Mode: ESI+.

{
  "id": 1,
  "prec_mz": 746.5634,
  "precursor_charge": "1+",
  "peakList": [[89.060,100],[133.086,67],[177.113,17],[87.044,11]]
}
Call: C37H80NO13+; most likely C37H76O13 as [M+NH4]+. No structure assigned. Class: Organooxygen compounds. Retention 435 s.
Peak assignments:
m/z 87.044 C4H7O2+
m/z 89.060 C4H9O2+
m/z 133.086 C6H13O3+
m/z 177.113 C8H17O4+
Ranked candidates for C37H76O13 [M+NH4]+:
CCCCCCCCCCCCCOCCOCCOCCOCCOCCOCCOCCOCCOCCOCCOCCOCCO 0.46
CC(C)CCCCCCCCCCOCCOCCOCCOCCOCCOCCOCCOCCOCCOCCOCCOCCO 0.04
not listed 0.50

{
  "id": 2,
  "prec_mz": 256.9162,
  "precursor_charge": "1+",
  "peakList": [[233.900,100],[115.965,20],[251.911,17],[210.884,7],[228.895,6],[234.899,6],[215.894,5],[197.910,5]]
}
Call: Likely inorganic or metal-containing ion. Retention 435 s.

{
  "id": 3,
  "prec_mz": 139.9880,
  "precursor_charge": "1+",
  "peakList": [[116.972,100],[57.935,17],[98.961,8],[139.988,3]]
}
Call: Likely inorganic or metal-containing ion. A better scan would help confirm this. Retention 436 s.

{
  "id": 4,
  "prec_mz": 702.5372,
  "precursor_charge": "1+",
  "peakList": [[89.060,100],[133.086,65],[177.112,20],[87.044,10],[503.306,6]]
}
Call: C35H76NO12+; most likely C35H72O12 as [M+NH4]+. No structure assigned. Class: Organooxygen compounds. Retention 436 s.
Peak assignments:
m/z 87.044 C4H7O2+
m/z 89.060 C4H9O2+
m/z 133.086 C6H13O3+
m/z 177.112 C8H17O4+
m/z 503.306 C22H47O12+ loss of C13H29N
Ranked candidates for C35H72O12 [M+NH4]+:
CCCCCCCCCCCCCOCCOCCOCCOCCOCCOCCOCCOCCOCCOCCOCCO 0.46
CC(C)CCCCCCCCCCOCCOCCOCCOCCOCCOCCOCCOCCOCCOCCOCCO 0.04
not listed 0.50

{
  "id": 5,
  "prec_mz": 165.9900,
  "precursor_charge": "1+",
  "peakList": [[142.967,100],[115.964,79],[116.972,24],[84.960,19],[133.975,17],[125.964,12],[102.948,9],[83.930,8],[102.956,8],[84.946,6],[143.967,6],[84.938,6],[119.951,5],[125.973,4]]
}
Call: Likely inorganic or metal-containing ion. Retention 437 s.

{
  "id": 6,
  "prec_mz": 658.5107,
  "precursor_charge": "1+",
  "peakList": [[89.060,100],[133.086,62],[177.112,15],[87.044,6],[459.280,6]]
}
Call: C33H72NO11+; most likely C33H68O11 as [M+NH4]+. No structure assigned. Class: Organooxygen compounds. Retention 438 s.
Peak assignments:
m/z 87.044 C4H7O2+
m/z 89.060 C4H9O2+
m/z 133.086 C6H13O3+
m/z 177.112 C8H17O4+
m/z 459.280 C20H43O11+ loss of C13H29N
Ranked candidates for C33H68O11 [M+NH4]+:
C13-Alcohol-10-ethoxylate, CCCCCCCCCCCCCOCCOCCOCCOCCOCCOCCOCCOCCOCCOCCO 0.23
CCCCCCCCCCCC(C)OCCOCCOCCOCCOCCOCCOCCOCCOCCOCCO 0.20
CC(C)CCCCCCCCCCOCCOCCOCCOCCOCCOCCOCCOCCOCCOCCO 0.05
not listed 0.52

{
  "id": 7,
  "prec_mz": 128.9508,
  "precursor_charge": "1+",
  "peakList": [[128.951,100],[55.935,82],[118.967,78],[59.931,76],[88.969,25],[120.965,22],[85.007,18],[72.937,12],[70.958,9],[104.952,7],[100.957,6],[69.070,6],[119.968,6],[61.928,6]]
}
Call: Likely inorganic or metal-containing ion. Retention 438 s.

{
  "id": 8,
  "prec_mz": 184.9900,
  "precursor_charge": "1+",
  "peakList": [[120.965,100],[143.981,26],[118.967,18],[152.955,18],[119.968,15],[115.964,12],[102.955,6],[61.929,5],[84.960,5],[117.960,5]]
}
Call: Likely inorganic or metal-containing ion. Retention 438 s.

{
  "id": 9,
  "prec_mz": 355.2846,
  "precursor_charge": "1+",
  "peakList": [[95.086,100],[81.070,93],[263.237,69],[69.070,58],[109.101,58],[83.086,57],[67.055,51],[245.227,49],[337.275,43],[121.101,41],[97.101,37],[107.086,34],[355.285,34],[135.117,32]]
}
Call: C21H39O4+; most likely C21H38O4 as [M+H]+. No structure assigned. Retention 439 s.
Peak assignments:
m/z 67.055 C5H7+
m/z 69.070 C5H9+
m/z 81.070 C6H9+
m/z 83.086 C6H11+
m/z 95.086 C7H11+
m/z 97.101 C7H13+
m/z 107.086 C8H11+
m/z 109.101 C8H13+
m/z 121.101 C9H13+
m/z 135.117 C10H15+
m/z 245.227 C18H29+ loss of C3H10O4
m/z 263.237 C18H31O+ loss of C3H8O3
m/z 337.275 C21H37O3+ loss of H2O
m/z 355.285 C21H39O4+ precursor

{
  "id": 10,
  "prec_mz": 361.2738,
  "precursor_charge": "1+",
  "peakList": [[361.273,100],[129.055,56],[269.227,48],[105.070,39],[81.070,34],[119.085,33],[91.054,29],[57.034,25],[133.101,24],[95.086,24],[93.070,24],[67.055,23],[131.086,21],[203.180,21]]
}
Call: Probably MG 20:4, C23H38O4, as [M+H-H2O]+. Retention 439 s.
Peak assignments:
m/z 57.034 C3H5O+
m/z 67.055 C5H7+
m/z 81.070 C6H9+
m/z 91.054 C7H7+
m/z 93.070 C7H9+
m/z 95.086 C7H11+
m/z 105.070 C8H9+
m/z 119.085 C9H11+
m/z 129.055 C6H9O3+
m/z 131.086 C10H11+
m/z 133.101 C10H13+
m/z 203.180 C15H23+ loss of C8H14O3
m/z 269.227 C20H29+ loss of C3H8O3
m/z 361.273 C23H37O3+ precursor

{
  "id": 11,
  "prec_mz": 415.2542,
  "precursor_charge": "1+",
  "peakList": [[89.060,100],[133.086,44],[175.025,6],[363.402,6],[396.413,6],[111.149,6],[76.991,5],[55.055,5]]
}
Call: Likely Nonaethylene glycol, OCCOCCOCCOCCOCCOCCOCCOCCOCCO (C18H38O10, [M+H]+). Retention 440 s.
Peak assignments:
m/z 55.055 C4H7+
m/z 89.060 C4H9O2+ (piece *CCOCCO)
m/z 133.086 C6H13O3+ (piece *CCOCCOCCO)
m/z 175.025 C6H7O6+
Ranked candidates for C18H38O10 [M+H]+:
Nonaethylene glycol, OCCOCCOCCOCCOCCOCCOCCOCCOCCO 0.75
OCCOCCOCCOCC(COCCO)COCCOCCOCCO 0.06
not listed 0.19

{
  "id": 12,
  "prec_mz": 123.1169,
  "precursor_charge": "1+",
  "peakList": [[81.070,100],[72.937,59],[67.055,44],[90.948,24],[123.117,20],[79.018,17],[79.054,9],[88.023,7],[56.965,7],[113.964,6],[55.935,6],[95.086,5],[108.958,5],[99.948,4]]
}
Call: The ion is C9H15+. A better scan would help confirm this. Retention 441 s.
Peak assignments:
m/z 67.055 C5H7+ loss of C4H8
m/z 79.054 C6H7+ loss of C3H8
m/z 81.070 C6H9+ loss of C3H6
m/z 95.086 C7H11+ loss of C2H4
m/z 123.117 C9H15+ precursor

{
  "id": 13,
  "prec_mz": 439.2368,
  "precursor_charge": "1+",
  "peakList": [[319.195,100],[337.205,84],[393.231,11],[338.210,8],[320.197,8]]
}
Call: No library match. Ranked ion formulas (unconfirmed): C21H35N4O4S+ 0.09. Losses from the precursor: CH2O2 to 393.231. Retention 441 s.

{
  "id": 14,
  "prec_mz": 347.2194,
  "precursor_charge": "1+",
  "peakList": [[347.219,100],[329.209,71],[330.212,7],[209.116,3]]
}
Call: C19H32NaO4+; most likely C19H32O4 as [M+Na]+. No structure assigned. Retention 442 s.
Peak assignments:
m/z 329.209 C19H30NaO3+ loss of H2O
m/z 347.219 C19H32NaO4+ precursor

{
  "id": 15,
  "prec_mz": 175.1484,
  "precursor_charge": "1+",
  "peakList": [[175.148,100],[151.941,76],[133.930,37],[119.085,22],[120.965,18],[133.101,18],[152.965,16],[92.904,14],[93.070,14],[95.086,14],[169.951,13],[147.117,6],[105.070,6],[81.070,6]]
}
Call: The ion is C13H19+. A better scan would help confirm this. Retention 442 s.

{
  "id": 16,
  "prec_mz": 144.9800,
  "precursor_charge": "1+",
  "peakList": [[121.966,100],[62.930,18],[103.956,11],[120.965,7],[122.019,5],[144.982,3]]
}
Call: Likely inorganic or metal-containing ion. Retention 442 s.

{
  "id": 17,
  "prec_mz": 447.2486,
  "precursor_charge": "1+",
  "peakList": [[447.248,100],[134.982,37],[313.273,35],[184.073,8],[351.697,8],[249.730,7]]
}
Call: [M+Na]+ of C20H41O7P; a weak lead is CCCCCCCCCCCCCCCC(=O)OCC(O)COP(=O)(O)OC or something close to it. A better scan would help confirm this. Retention 443 s.
Peak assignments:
m/z 134.982 CH5NaO4P+
m/z 184.073 C9H12O4+•
m/z 313.273 C19H37O3+ loss of CH4NaO4P
m/z 447.248 C20H41NaO7P+ precursor
Ranked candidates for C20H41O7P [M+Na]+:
CCCCCCCCCCCCCCCC(=O)OCC(O)COP(=O)(O)OC 0.55
not listed 0.45

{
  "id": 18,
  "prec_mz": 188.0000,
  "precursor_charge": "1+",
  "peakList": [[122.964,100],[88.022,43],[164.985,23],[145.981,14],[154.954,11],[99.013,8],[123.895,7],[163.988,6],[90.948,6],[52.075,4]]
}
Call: Likely inorganic or metal-containing ion. Retention 443 s.

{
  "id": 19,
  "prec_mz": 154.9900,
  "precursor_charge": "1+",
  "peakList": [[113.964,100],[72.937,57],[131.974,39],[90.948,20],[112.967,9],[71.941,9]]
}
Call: Likely inorganic or metal-containing ion. Retention 443 s.

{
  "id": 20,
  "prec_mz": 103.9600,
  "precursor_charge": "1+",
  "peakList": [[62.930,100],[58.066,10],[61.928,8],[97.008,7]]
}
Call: Likely inorganic or metal-containing ion. Retention 444 s.

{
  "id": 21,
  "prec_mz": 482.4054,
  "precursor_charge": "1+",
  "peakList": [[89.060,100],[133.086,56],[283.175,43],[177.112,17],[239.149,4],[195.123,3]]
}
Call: C25H56NO7+; most likely C25H52O7 as [M+NH4]+. No structure assigned. Class: Organooxygen compounds. Retention 444 s.
Peak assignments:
m/z 283.175 C12H27O7+ loss of C13H29N
Ranked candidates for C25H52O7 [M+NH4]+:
CCCCCCCCCCCCCOCCOCCOCCOCCOCCOCCO 0.27
CCCCCCCCCCCC(C)OCCOCCOCCOCCOCCOCCO (in silico) 0.08
not listed 0.65

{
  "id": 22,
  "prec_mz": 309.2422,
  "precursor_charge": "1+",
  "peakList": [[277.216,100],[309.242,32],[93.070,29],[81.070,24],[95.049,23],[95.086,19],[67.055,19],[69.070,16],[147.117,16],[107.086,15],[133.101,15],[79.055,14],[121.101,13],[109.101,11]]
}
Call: Probably FA 18:3;O methyl ester, C19H32O3, as [M+H]+. Retention 444 s.
Peak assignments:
m/z 67.055 C5H7+
m/z 69.070 C5H9+
m/z 79.055 C6H7+
m/z 81.070 C6H9+
m/z 93.070 C7H9+
m/z 95.049 C6H7O+
m/z 95.086 C7H11+
m/z 107.086 C8H11+
m/z 109.101 C8H13+
m/z 121.101 C9H13+ loss of C10H20O3
m/z 133.101 C10H13+ loss of C9H20O3
m/z 147.117 C11H15+ loss of C8H18O3
m/z 277.216 C18H29O2+ loss of CH4O
m/z 309.242 C19H33O3+ precursor

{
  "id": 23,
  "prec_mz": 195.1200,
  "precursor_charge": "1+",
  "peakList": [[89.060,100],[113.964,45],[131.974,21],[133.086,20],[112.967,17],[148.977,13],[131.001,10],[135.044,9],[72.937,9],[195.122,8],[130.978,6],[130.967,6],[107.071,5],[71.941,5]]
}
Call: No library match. No confident formula. Retention 446 s.

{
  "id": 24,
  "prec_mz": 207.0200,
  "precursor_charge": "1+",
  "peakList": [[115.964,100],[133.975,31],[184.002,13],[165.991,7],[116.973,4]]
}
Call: Likely inorganic or metal-containing ion. A better scan would help confirm this. Retention 447 s.

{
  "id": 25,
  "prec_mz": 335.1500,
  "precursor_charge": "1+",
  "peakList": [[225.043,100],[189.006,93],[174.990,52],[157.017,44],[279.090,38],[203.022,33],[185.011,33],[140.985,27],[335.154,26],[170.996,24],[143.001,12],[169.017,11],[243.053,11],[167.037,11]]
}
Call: Probably not a sample metabolite as such: nickel adduct ion, NiC16H27N3O+. Retention 449 s.

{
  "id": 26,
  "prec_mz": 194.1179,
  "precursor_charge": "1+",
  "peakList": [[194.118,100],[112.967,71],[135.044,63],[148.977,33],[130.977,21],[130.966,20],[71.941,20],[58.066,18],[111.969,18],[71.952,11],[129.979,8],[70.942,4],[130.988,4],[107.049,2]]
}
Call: The ion is C11H16NO2+. Some main peaks are unassigned, so the spectrum may be mixed. Retention 450 s.

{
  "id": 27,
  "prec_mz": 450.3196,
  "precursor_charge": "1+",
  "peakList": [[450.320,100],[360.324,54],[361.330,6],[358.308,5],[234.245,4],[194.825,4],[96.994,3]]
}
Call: Tentative composition C24H45NNaO5+. Retention 450 s.
Peak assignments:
m/z 358.308 C22H41NNaO+ loss of C2H4O4
m/z 360.324 C22H43NNaO+ loss of C2H2O4
m/z 450.320 C24H45NNaO5+ precursor

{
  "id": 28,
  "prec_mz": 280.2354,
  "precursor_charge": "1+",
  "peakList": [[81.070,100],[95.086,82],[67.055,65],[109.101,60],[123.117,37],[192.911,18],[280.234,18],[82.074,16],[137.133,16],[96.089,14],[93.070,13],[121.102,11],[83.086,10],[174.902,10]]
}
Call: The ion is C18H31O2+. Class: Fatty Acyls. The selected precursor is its M+1 isotope peak. Retention 451 s.

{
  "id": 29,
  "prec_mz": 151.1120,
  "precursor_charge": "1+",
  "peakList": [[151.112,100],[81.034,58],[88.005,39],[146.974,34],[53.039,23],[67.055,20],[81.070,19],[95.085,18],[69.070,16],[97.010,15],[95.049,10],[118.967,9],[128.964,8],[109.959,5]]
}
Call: The ion is C10H15O+. A better scan would help confirm this. Retention 454 s.
Peak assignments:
m/z 53.039 C4H5+ loss of C6H10O
m/z 67.055 C5H7+ loss of C5H8O
m/z 69.070 C5H9+ loss of C5H6O
m/z 81.034 C5H5O+ loss of C5H10
m/z 81.070 C6H9+ loss of C4H6O
m/z 95.049 C6H7O+ loss of C4H8
m/z 95.085 C7H11+ loss of C3H4O
m/z 151.112 C10H15O+ precursor
Ranked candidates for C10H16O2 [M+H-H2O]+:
(5-pentylfuran-2-yl)methanol, CCCCCc1ccc(CO)o1 0.07
not listed 0.93

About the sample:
Organism: Mus musculus
Mass spectrometer: Q Exactive
Study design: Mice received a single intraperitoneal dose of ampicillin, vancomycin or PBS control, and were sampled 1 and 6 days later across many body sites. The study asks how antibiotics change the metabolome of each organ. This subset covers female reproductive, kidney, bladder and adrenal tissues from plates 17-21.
Sex: female
Extract: methanol-water (1:1)
Method: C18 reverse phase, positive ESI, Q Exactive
Material: vagina
Dataset: ABX 3D Mouse Plates 17-21
